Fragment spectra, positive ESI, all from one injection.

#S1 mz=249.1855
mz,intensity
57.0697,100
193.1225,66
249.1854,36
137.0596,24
[M+H]+ of C16H24O2, probably 3',5'-Bis(tert-butyl)-4'-hydroxyacetophenone, CC(=O)c1cc(C(C)(C)C)c(O)c(C(C)(C)C)c1. (p = 0.74). RT 10.0 min.
Structure candidates for C16H24O2 [M+H]+, most likely first: 3',5'-Bis(tert-butyl)-4'-hydroxyacetophenone, CC(=O)c1cc(C(C)(C)C)c(O)c(C(C)(C)C)c1, p=74% | 1-(3,5-ditert-butyl-2-hydroxyphenyl)ethanone, CC(=O)c1cc(C(C)(C)C)cc(C(C)(C)C)c1O, p=3% | 7-tert-butyl-2,2,8-trimethyl-3,4-dihydrochromen-6-ol, Cc1c2c(cc(O)c1C(C)(C)C)CCC(C)(C)O2, p=3% | something else, p=20%
Fragment ions: 57.0697: C4H9+ (C12H16O2 lost) | 137.0596: C8H9O2+ (C8H16 lost) | 193.1225: C12H17O2+ (C4H8 lost) | 249.1854: precursor

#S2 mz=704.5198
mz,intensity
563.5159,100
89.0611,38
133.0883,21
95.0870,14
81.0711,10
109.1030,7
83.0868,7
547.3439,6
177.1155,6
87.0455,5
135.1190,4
Ion C38H75NO8P+, likely [M+H]+ of C38H74NO8P; structure open. (p = 0.82). RT 10.0 min.
Structure candidates for C38H74NO8P [M+H]+, most likely first: CCCCCCCCCCCCCCCC(=O)OCC(COP(=O)(O)OCCN)OC(=O)CCCCCCCC1CC1CCCCCC, p=11% | CCCCCCCCCCCCCCCC(=O)OC(COC(=O)CCCCCCCC1CC1CCCCCC)COP(=O)(O)OCCN, p=5% | something else, p=84%
Fragment ions: 563.5159: C33H72O4P+ (C5H3NO4 lost)

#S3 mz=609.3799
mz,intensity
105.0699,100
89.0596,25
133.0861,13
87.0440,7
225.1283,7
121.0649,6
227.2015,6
Fragments with one fitting formula: 133.0861 C6H13O3+, 121.0649 C8H9O+, 105.0699 C8H9+, 89.0596 C4H9O2+, 87.0440 C4H7O2+. Often a marker: 89.0596 (polyethylene glycol unit); isomers are possible. No formula scored well. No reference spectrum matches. RT 10.1 min.

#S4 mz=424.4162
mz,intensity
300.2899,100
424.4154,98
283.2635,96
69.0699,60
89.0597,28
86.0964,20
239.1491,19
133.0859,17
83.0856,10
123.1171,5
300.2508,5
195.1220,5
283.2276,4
Ion C27H54NO2+, likely [M+H]+ of C27H53NO2; structure open. (p = 0.85). RT 10.1 min.
Fragment ions: 69.0699: C5H9+ | 83.0856: C6H11+ | 86.0964: C5H12N+ | 123.1171: C9H15+ | 283.2635: C18H35O2+ (C9H19N lost) | 300.2899: C18H38NO2+ (C9H16 lost) | 424.4154: precursor

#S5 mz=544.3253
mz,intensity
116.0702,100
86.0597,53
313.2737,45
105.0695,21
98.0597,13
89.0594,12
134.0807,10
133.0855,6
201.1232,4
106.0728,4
Candidate ion formulas, none certain: C24H51NO10P+ 0.72; C29H47NNaO7+ 0.17. The first would be C24H50NO10P as [M+H]+. Under C24H51NO10P+: assigned ions: 313.2737 C19H37O3+, 134.0807 C5H12NO3+, 133.0855 C6H13O3+, 116.0702 C5H10NO2+, 105.0695 C8H9+, 98.0597 C5H8NO+, 89.0594 C4H9O2+, 86.0597 C4H8NO+. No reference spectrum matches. RT 10.1 min.

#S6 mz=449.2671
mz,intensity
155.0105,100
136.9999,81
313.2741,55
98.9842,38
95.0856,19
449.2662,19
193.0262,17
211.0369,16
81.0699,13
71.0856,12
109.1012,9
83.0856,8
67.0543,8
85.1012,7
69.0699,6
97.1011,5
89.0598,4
Fragments with one fitting formula: 109.1012 C8H13+, 97.1011 C7H13+, 95.0856 C7H11+, 85.1012 C6H13+, 83.0856 C6H11+, 81.0699 C6H9+, 71.0856 C5H11+, 69.0699 C5H9+, 67.0543 C5H7+. Candidate ion formulas, none certain: C22H42O7P+ 0.37. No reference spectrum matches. RT 10.1 min.

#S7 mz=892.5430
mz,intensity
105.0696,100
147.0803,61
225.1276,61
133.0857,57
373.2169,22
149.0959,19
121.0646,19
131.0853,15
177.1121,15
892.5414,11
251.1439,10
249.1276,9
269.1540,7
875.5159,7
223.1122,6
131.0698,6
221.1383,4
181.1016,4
Ion formula probably C48H78NO14+. (p = 0.59). RT 10.2 min.
Structure candidates for C48H74O14 [M+NH4]+, most likely first: CC(c1ccccc1)c1ccc(OCCOCCOCCOCCOCCOCCOCCOCCOCCOCCOCCOCCOCCO)c(C(C)c2ccccc2)c1, p=23% | something else, p=77%
Fragment ions: 105.0696: C8H9+ | 121.0646: C8H9O+ | 131.0698: C6H11O3+ | 131.0853: C10H11+ | 147.0803: C10H11O+ | 149.0959: C10H13O+ | 181.1016: C14H13+ | 223.1122: C16H15O+ | 225.1276: C16H17O+ | 249.1276: C18H17O+ | 251.1439: C18H19O+ | 269.1540: C18H21O2+ | 373.2169: C26H29O2+ | 875.5159: C48H75O14+ (NH3 lost) | 892.5414: precursor

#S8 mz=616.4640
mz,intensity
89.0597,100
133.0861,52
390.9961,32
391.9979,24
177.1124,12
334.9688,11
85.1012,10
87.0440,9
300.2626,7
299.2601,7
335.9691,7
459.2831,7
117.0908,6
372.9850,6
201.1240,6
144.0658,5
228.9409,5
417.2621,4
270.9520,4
Ion C30H66NO11+, likely [M+NH4]+ of C30H62O11; structure open. (p = 0.75). RT 10.2 min.
Structure candidates for C30H62O11 [M+NH4]+, most likely first: CCCCCCCCCCOCCOCCOCCOCCOCCOCCOCCOCCOCCOCCO, p=20% | something else, p=80%
Fragment ions: 85.1012: C6H13+ | 87.0440: C4H7O2+ | 89.0597: C4H9O2+ | 117.0908: C6H13O2+ | 133.0861: C6H13O3+ | 177.1124: C8H17O4+

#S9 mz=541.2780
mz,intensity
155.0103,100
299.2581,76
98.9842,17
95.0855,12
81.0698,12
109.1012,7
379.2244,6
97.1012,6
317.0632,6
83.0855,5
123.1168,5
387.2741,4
Tentatively the lipid LPI 15:0 (C24H47O12P, [M+H-H2O]+). (p = 0.67). RT 10.2 min.
Fragment ions: 81.0698: C6H9+ | 83.0855: C6H11+ | 95.0855: C7H11+ | 97.1012: C7H13+ | 98.9842: H4O4P+ | 109.1012: C8H13+ | 123.1168: C9H15+ | 155.0103: C3H8O5P+ | 299.2581: C18H35O3+ | 317.0632: C9H18O10P+ | 379.2244: C18H36O6P+ (C6H10O5 lost) | 387.2741: C21H39O6+ (C3H7O5P lost)

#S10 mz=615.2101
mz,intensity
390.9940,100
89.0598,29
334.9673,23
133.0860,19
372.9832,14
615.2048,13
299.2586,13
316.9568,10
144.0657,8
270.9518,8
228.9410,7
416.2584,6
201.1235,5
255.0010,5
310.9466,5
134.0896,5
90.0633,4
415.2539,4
Fragments with one fitting formula: 144.0657 C6H10NO3+, 133.0860 C6H13O3+, 89.0598 C4H9O2+. Often a marker: 133.0860 (polyethylene glycol unit), 89.0598 (polyethylene glycol unit); isomers are possible. No formula scored well. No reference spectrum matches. RT 10.2 min.

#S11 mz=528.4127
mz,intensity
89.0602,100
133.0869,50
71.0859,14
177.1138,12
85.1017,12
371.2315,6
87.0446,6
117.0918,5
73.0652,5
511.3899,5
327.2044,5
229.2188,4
[M+NH4]+ of C26H54O9; a weak lead is CCCCCCCCCCOCCOCCOCCOCCOCCOCCOCCOCCO or something close to it. (p = 0.70). RT 10.2 min.
Structure candidates for C26H54O9 [M+NH4]+, most likely first: CCCCCCCCCCOCCOCCOCCOCCOCCOCCOCCOCCO, p=70% | something else, p=30%
Fragment ions: 71.0859: C5H11+ | 73.0652: C4H9O+ | 85.1017: C6H13+ | 87.0446: C4H7O2+ | 89.0602: C4H9O2+ | 117.0918: C6H13O2+ | 133.0869: C6H13O3+

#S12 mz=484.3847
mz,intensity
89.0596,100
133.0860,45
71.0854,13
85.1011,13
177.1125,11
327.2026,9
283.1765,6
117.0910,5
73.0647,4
[M+NH4]+ of C24H50O8; a weak lead is CCCCCCCCCCOCCOCCOCCOCCOCCOCCOCCO or something close to it. (p = 0.67). RT 10.2 min.
Structure candidates for C24H50O8 [M+NH4]+, most likely first: CCCCCCCCCCOCCOCCOCCOCCOCCOCCOCCO, p=67% | something else, p=33%
Fragment ions: 71.0854: C5H11+ | 73.0647: C4H9O+ | 85.1011: C6H13+ | 89.0596: C4H9O2+ | 117.0910: C6H13O2+ | 133.0860: C6H13O3+ | 177.1125: C8H17O4+ | 327.2026: C14H31O8+ (C10H23N lost)

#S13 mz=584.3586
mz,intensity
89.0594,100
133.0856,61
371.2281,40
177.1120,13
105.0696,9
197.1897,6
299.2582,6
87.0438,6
Fragments with one fitting formula: 105.0696 C8H9+, 89.0594 C4H9O2+, 87.0438 C4H7O2+. Often a marker: 89.0594 (polyethylene glycol unit); isomers are possible. No formula scored well. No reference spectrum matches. RT 10.3 min.

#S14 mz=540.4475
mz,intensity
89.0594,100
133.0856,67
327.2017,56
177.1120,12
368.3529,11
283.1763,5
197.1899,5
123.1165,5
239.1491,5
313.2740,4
[M+NH4]+ of C28H58O8; a weak lead is CCCCCCCCCCCCCCOCCOCCOCCOCCOCCOCCOCCO or something close to it. (p = 0.59). RT 10.3 min.
Structure candidates for C28H58O8 [M+NH4]+, most likely first: CCCCCCCCCCCCCCOCCOCCOCCOCCOCCOCCOCCO, p=59% | something else, p=41%
Fragment ions: 123.1165: C9H15+ | 197.1899: C13H25O+ | 239.1491: C10H23O6+ | 283.1763: C12H27O7+ | 327.2017: C14H31O8+

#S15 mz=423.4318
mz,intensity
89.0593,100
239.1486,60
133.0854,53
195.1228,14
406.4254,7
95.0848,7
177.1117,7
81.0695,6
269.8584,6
Fragments with one fitting formula: 89.0593 C4H9O2+, 81.0695 C6H9+. Often a marker: 89.0593 (polyethylene glycol unit); isomers are possible. No formula scored well. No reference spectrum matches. RT 10.3 min.

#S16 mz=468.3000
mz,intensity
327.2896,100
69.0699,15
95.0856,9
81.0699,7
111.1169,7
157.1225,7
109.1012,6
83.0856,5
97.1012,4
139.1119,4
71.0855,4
Fragments with one fitting formula: 157.1225 C9H17O2+, 111.1169 C8H15+, 109.1012 C8H13+, 95.0856 C7H11+, 81.0699 C6H9+, 69.0699 C5H9+. Candidate ion formulas, none certain: C22H46NO7S+ 0.36. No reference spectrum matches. RT 10.3 min.

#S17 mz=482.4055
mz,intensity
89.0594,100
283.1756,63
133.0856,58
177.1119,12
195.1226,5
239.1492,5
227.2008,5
Ion C25H56NO7+, likely [M+NH4]+ of C25H52O7; structure open. (p = 0.88). RT 10.3 min.
Structure candidates for C25H52O7 [M+NH4]+, most likely first: CCCCCCCCCCCCCOCCOCCOCCOCCOCCOCCO, p=27% | CCCCCCCCCCCC(C)OCCOCCOCCOCCOCCOCCO (in silico), p=8% | something else, p=65%
Fragment ions: 195.1226: C8H19O5+ | 227.2008: C14H27O2+ | 239.1492: C10H23O6+ | 283.1756: C12H27O7+ (C13H29N lost)

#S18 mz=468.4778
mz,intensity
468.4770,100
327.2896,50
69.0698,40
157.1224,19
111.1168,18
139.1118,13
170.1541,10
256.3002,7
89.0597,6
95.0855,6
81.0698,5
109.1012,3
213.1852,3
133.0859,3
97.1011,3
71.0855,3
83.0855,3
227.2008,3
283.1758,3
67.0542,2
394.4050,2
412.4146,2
Fragments with one fitting formula: 170.1541 C10H20NO+, 157.1224 C9H17O2+, 139.1118 C9H15O+, 133.0859 C6H13O3+, 111.1168 C8H15+, 109.1012 C8H13+, 97.1011 C7H13+, 95.0855 C7H11+, 89.0597 C4H9O2+, 83.0855 C6H11+, 81.0698 C6H9+, 71.0855 C5H11+, 69.0698 C5H9+. No formula scored well. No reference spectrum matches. RT 10.4 min.

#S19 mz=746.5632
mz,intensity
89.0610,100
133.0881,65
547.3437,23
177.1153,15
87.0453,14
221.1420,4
Ion formula probably C37H80NO13+. RT 10.4 min.

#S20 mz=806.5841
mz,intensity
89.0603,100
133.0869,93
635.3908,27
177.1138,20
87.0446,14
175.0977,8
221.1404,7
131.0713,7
Fragments with one fitting formula: 89.0603 C4H9O2+, 87.0446 C4H7O2+. Often a marker: 89.0603 (polyethylene glycol unit); isomers are possible. No formula scored well. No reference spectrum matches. RT 10.4 min.

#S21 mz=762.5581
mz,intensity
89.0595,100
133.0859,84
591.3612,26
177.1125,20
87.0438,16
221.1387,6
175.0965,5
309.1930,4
Ion formula probably C37H80NO14+. (p = 0.62). RT 10.4 min.
Structure candidates for C37H76O14 [M+NH4]+, most likely first: CCCCCCCCCCCOCCOCCOCCOCCOCCOCCOCCOCCOCCOCCOCCOCCOCCO, p=49% | something else, p=51%
Fragment ions: 87.0438: C4H7O2+ | 89.0595: C4H9O2+ | 133.0859: C6H13O3+ | 175.0965: C8H15O4+ | 177.1125: C8H17O4+ | 221.1387: C10H21O5+ | 591.3612: C26H55O14+ (C11H25N lost)

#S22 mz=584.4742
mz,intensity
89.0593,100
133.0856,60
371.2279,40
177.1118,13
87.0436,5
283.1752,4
[M+NH4]+ of C30H62O9; a weak lead is CCCCCCCCCCCCCCOCCOCCOCCOCCOCCOCCOCCOCCO or something close to it. Likely class: Organooxygen compounds. (p = 0.60). RT 10.4 min.
Structure candidates for C30H62O9 [M+NH4]+, most likely first: CCCCCCCCCCCCCCOCCOCCOCCOCCOCCOCCOCCOCCO, p=60% | something else, p=40%
Fragment ions: 87.0436: C4H7O2+ | 89.0593: C4H9O2+ | 133.0856: C6H13O3+ | 177.1118: C8H17O4+ | 283.1752: C12H27O7+ | 371.2279: C16H35O9+

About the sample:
Organism or sample type: Streptomyces coelicolor
Acquired on: Orbitrap ID-X
Extract: butanol
Method: Orbitrap ID-X LC-MS/MS
Project: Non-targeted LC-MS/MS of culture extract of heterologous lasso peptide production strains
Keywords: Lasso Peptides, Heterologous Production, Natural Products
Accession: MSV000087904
